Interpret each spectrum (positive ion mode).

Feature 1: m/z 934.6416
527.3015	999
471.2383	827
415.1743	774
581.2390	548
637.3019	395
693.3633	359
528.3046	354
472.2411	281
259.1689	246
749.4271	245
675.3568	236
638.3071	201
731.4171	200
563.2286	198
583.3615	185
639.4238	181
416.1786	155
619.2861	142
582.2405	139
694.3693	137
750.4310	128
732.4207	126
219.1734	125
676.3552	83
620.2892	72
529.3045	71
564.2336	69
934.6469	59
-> Best ion formula, uncertain: C56H88NO10+. A better scan would help confirm this. RT = 9.4 min.
Fragment ions: 639.4238 C42H57NO4+• | 583.3615 C38H49NO4+• | 527.3015 C27H45NO9+• | 471.2383 C30H33NO4+• | 415.1743 C26H25NO4+•

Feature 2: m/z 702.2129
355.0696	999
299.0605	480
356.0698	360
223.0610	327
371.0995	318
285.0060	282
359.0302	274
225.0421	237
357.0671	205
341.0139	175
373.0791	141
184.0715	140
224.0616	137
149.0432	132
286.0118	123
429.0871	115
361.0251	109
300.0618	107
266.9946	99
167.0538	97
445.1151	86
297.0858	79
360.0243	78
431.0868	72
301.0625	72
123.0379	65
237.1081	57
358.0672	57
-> Likely siloxane background ion. RT = 9.3 min

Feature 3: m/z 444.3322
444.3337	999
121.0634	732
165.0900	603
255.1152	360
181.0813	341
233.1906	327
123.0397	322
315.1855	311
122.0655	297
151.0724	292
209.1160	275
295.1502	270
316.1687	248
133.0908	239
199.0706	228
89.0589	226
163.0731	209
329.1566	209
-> Ion formula C24H46NO6+; adduct and structure open. A better scan would help confirm this. RT = 10.4 min

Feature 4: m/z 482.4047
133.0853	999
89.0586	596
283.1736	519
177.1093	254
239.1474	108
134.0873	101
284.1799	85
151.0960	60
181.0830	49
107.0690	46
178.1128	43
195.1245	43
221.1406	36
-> C25H56NO7+; most likely C25H52O7 as [M+NH4]+. No structure assigned. Class: Organooxygen compounds. RT = 7.5 min.
Possible structures for C25H52O7 [M+NH4]+ (probability): 0.27 CCCCCCCCCCCCCOCCOCCOCCOCCOCCOCCO | 0.08 CCCCCCCCCCCC(C)OCCOCCOCCOCCOCCOCCO (in silico) | 0.65 not listed
Fragment ions: 283.1736 C12H27O7+ (loss of C13H29N) | 239.1474 C10H23O6+ | 151.0960 C6H15O4+ | 107.0690 C4H11O3+

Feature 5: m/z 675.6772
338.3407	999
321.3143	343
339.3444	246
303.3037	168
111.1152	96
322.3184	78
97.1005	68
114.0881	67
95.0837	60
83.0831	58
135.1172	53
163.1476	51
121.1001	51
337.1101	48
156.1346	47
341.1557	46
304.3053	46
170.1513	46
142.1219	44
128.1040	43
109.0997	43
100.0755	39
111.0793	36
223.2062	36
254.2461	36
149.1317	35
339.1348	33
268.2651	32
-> The ion at 338.3407 would be the monomer if this is a proton-bound dimer. By mass alone: 121.1001 C9H13+, 111.1152 C8H15+, 97.1005 C7H13+. No confident formula. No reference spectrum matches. RT = 9.2 min

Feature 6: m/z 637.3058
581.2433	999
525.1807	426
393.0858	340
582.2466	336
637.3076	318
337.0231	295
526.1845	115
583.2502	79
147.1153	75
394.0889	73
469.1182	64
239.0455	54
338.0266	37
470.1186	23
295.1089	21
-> Best ion formula, uncertain: C33H51O8P2+. RT = 8.1 min

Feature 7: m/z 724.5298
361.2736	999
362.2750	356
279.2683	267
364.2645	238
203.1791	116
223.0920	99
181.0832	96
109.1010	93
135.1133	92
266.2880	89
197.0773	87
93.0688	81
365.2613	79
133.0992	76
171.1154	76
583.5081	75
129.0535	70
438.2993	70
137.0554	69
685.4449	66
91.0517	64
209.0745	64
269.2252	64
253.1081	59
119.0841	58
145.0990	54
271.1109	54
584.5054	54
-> C41H75NO7P+; most likely C41H74NO7P as [M+H]+. No structure assigned. A better scan would help confirm this. RT = 9.6 min.
Fragment ions: 361.2736 C26H35N+• | 181.0832 C10H13O3+ | 171.1154 C13H15+ | 145.0990 C11H13+ | 133.0992 C10H13+ | 129.0535 C6H9O3+ | 119.0841 C9H11+ | 109.1010 C8H13+ | 93.0688 C7H9+

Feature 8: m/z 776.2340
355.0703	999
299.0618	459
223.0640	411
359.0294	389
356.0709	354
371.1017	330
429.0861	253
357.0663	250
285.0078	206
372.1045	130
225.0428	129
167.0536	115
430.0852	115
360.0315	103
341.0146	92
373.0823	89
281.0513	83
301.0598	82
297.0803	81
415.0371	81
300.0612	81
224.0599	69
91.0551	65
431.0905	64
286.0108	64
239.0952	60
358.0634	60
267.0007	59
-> Likely siloxane background ion. RT = 9.7 min

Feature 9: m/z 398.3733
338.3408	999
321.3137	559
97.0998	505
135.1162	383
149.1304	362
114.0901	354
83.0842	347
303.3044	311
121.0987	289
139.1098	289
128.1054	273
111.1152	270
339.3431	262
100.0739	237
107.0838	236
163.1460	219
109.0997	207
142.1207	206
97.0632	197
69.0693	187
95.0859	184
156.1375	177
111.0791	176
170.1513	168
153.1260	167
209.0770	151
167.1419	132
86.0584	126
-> By mass alone: 167.1419 C11H19O+, 163.1460 C12H19+, 156.1375 C9H18NO+, 153.1260 C10H17O+, 149.1304 C11H17+, 135.1162 C10H15+, 111.1152 C8H15+, 109.0997 C8H13+, 107.0838 C8H11+, 97.0998 C7H13+, 86.0584 C4H8NO+, 83.0842 C6H11+, 69.0693 C5H9+. No confident formula. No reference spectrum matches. RT = 9.1 min

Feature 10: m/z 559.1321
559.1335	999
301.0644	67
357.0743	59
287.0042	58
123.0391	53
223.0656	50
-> Likely siloxane background ion. A better scan would help confirm this. RT = 8.3 min

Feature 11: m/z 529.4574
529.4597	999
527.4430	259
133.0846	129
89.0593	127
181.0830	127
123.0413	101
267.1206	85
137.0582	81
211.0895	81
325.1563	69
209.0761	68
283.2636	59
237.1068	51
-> By mass alone: 133.0846 C6H13O3+, 89.0593 C4H9O2+. No confident formula. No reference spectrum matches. RT = 9.8 min

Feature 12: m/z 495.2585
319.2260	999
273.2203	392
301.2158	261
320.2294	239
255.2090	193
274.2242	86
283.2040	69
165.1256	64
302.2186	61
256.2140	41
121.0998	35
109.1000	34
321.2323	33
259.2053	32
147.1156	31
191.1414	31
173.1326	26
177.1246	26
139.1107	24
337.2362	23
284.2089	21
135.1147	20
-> Best ion formula, uncertain: C26H39O9+. This ion alone may not settle the call. RT = 5.0 min

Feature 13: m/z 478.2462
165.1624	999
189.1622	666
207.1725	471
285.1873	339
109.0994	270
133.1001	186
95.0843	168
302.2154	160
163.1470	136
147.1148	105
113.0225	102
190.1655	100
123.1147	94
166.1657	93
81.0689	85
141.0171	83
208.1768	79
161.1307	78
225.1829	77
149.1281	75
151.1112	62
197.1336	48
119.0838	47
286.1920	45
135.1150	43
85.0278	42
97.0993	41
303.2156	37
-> By mass alone: 165.1624 C12H21+, 163.1470 C12H19+, 161.1307 C12H17+, 147.1148 C11H15+, 133.1001 C10H13+, 113.0225 C5H5O3+, 109.0994 C8H13+, 95.0843 C7H11+, 81.0689 C6H9+. No confident formula. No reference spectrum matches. RT = 5.0 min

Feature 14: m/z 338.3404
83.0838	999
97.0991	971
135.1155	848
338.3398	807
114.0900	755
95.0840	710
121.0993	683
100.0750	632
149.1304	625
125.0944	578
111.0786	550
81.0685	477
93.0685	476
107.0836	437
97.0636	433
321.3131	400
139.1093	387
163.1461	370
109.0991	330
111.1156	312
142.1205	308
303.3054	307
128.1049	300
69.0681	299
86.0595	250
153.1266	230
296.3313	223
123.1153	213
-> C22H44NO+; most likely C22H43NO as [M+H]+. No structure assigned. RT = 9.2 min.
Fragment ions: 338.3398 C22H44NO+ precursor | 321.3131 C22H41O+ (loss of NH3) | 163.1461 C12H19+ (loss of C10H25NO) | 153.1266 C10H17O+ (loss of C12H27N) | 149.1304 C11H17+ (loss of C11H27NO) | 142.1205 C8H16NO+ (loss of C14H28) | 135.1155 C10H15+ | 128.1049 C7H14NO+ | 125.0944 C8H13O+ | 123.1153 C9H15+ | 121.0993 C9H13+ | 114.0900 C6H12NO+ | 111.1156 C8H15+ | 111.0786 C7H11O+ | 109.0991 C8H13+ | 107.0836 C8H11+ | 100.0750 C5H10NO+ | 97.0636 C6H9O+ | 95.0840 C7H11+ | 93.0685 C7H9+ | 86.0595 C4H8NO+ | 83.0838 C6H11+ | 81.0685 C6H9+

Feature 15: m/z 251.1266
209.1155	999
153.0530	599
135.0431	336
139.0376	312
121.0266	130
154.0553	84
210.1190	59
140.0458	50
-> C14H19O4+; most likely C14H18O4 as [M+H]+. No structure assigned. RT = 5.4 min.
Fragment ions: 209.1155 C12H17O3+ (loss of C2H2O) | 153.0530 C8H9O3+ (loss of C6H10O) | 139.0376 C7H7O3+ (loss of C7H12O) | 135.0431 C8H7O2+ (loss of C6H12O2) | 121.0266 C7H5O2+ (loss of C7H14O2)

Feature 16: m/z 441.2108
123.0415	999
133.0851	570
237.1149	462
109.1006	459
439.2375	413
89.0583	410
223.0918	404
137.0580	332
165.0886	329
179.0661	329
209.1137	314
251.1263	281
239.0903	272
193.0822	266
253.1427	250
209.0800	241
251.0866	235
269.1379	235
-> By mass alone: 133.0851 C6H13O3+, 109.1006 C8H13+, 89.0583 C4H9O2+. No confident formula. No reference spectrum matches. RT = 10.2 min

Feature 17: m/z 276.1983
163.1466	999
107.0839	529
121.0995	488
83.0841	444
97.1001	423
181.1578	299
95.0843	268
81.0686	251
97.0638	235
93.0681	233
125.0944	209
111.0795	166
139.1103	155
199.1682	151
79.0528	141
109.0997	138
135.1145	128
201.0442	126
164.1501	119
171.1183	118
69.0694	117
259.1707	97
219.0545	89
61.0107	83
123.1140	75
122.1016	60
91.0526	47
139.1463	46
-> Candidate ion formulas, none certain: C14H30NO2S+, score 0.83. If right, neutral C14H29NO2S, [M+H]+. Assuming C14H30NO2S+: fragments: 259.1707 C14H27O2S+, 199.1682 C12H23O2+, 181.1578 C12H21O+, 171.1183 C10H19S+, 163.1466 C12H19+, 139.1463 C10H19+, 139.1103 C9H15O+, 135.1145 C10H15+, 125.0944 C8H13O+, 121.0995 C9H13+, 111.0795 C7H11O+, 109.0997 C8H13+, 107.0839 C8H11+, 97.1001 C7H13+, 97.0638 C6H9O+, 95.0843 C7H11+, 93.0681 C7H9+, 91.0526 C7H7+, 83.0841 C6H11+, 81.0686 C6H9+, 79.0528 C6H7+, 69.0694 C5H9+, 61.0107 C2H5S+. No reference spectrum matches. RT = 5.0 min

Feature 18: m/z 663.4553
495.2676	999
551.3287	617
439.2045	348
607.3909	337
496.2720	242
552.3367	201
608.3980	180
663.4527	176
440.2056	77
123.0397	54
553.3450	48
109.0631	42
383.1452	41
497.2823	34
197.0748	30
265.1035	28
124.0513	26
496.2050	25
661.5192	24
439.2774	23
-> Best ion formula, uncertain: C42H64O4P+. This ion alone may not settle the call. RT = 11.0 min

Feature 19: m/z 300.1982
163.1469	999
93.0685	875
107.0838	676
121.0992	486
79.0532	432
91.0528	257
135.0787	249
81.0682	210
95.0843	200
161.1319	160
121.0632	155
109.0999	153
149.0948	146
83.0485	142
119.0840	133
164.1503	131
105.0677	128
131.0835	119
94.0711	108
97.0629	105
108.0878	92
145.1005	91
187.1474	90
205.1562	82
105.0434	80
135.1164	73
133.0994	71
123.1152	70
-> Best ion formula, uncertain: C16H30NO2S+. RT = 5.1 min.
Fragment ions: 205.1562 C14H21O+ (loss of C2H9NOS) | 163.1469 C12H19+ (loss of C4H11NO2S) | 149.0948 C10H13O+ (loss of C6H17NOS) | 145.1005 C11H13+ (loss of C5H17NO2S) | 135.1164 C10H15+ (loss of C6H15NO2S) | 135.0787 C9H11O+ (loss of C7H19NOS) | 133.0994 C10H13+ (loss of C6H17NO2S) | 131.0835 C10H11+ (loss of C6H19NO2S) | 123.1152 C9H15+ (loss of C7H15NO2S) | 121.0992 C9H13+ (loss of C7H17NO2S) | 121.0632 C8H9O+ (loss of C8H21NOS) | 119.0840 C9H11+ (loss of C7H19NO2S) | 109.0999 C8H13+ (loss of C8H17NO2S) | 107.0838 C8H11+ (loss of C8H19NO2S) | 97.0629 C6H9O+ | 95.0843 C7H11+ | 93.0685 C7H9+ | 91.0528 C7H7+ | 83.0485 C5H7O+ | 81.0682 C6H9+ | 79.0532 C6H7+

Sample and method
Sample origin: Homo sapiens
Acquired on: maXis
This injection: treatment: shipping simulation; material: urine
Study: Urine Storage Study 5.16.22
Keywords: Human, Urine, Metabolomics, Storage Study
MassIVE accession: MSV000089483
